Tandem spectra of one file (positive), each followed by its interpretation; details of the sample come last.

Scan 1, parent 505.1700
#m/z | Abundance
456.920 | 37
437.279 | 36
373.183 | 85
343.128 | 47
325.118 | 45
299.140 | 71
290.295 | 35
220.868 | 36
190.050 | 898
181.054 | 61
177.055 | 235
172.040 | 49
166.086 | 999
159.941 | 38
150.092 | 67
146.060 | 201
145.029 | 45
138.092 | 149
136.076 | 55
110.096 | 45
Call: Fragments with one fitting formula: 150.092 C9H12NO+, 138.092 C8H12NO+, 136.076 C8H10NO+. Formula: undetermined. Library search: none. Retention 125 s.

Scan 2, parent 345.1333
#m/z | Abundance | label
309.114 | 24 | 
285.113 | 38 | 
267.102 | 38 | 
237.091 | 22 | 
206.081 | 39 | 
204.066 | 203 | 
191.070 | 23 | 
183.138 | 339 | 
172.040 | 24 | 
166.095 | 74 | 
165.128 | 20 | 
165.092 | 92 | C10H13O2+
140.071 | 58 | 
137.060 | 999 | C8H9O2+
122.060 | 36 | 
121.101 | 29 | 
81.070 | 24 | 
Call: Best ion formula, uncertain: C19H21O6+. This ion alone may not settle the call. Estimated probability 0.78. Retention 128 s.

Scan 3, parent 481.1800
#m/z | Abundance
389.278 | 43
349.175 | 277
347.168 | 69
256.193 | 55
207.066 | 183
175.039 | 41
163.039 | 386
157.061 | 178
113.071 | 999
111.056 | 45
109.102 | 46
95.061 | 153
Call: Fragments with one fitting formula: 157.061 C6H9N2O3+, 113.071 C5H9N2O+, 95.061 C5H7N2+. Ranked ion formulas (unconfirmed): C20H30N2NaO10+ (86% of fragment height). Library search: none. Retention 129 s.

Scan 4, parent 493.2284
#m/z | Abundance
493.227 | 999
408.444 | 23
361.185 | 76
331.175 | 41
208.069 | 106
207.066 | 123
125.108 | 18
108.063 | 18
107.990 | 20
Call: Precursor loses C5H8O4 to 361.185, C6H10O5 to 331.175. Fragments with one fitting formula: 125.108 C7H13N2+. Formula: undetermined. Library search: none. Retention 141 s.

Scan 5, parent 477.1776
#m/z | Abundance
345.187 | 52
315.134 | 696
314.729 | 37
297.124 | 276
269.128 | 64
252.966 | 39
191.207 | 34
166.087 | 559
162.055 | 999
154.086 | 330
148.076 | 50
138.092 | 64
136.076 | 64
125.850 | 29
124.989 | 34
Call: Fragments with one fitting formula: 166.087 C9H12NO2+, 154.086 C8H12NO2+, 138.092 C8H12NO+, 136.076 C8H10NO+. Ranked ion formulas (unconfirmed): C25H25N4O6+ (80% of fragment height). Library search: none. Retention 141 s.

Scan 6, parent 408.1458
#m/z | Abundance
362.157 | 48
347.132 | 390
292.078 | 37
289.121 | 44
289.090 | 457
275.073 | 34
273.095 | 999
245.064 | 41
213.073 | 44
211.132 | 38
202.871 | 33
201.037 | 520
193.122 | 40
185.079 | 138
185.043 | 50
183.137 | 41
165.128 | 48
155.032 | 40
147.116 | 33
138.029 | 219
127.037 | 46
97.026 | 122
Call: Ranked ion formulas (unconfirmed): C18H27NNaO6S+ (79% of fragment height). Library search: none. Retention 143 s.

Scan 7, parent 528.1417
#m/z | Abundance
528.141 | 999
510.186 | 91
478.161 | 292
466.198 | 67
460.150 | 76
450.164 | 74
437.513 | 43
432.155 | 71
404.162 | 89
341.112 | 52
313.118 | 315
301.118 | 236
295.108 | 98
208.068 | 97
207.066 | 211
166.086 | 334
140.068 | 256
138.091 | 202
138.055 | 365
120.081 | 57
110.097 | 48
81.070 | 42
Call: Fragments with one fitting formula: 138.055 C7H8NO2+, 120.081 C8H10N+, 110.097 C7H12N+, 81.070 C6H9+. Commonly read as 120.081 (phenylalanine immonium), though other structures fit. Ranked ion formulas (unconfirmed): C23H27N3NaO8S+ (90% of fragment height). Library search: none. Retention 144 s.

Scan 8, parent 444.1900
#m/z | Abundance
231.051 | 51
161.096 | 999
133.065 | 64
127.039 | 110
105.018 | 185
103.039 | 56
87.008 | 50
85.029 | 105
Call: Fragments with one fitting formula: 127.039 C6H7O3+, 105.018 C3H5O4+, 103.039 C4H7O3+, 85.029 C4H5O2+. Ranked ion formulas (unconfirmed): C24H27N3NaO4+ (94% of fragment height). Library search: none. Retention 160 s.

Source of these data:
Sample origin: Cucumis melo
Acquired on: Q Exactive
This injection: material: leaf 5; treatment: Pseudomonas 1606 and 3610 together
Title: bacterized plants
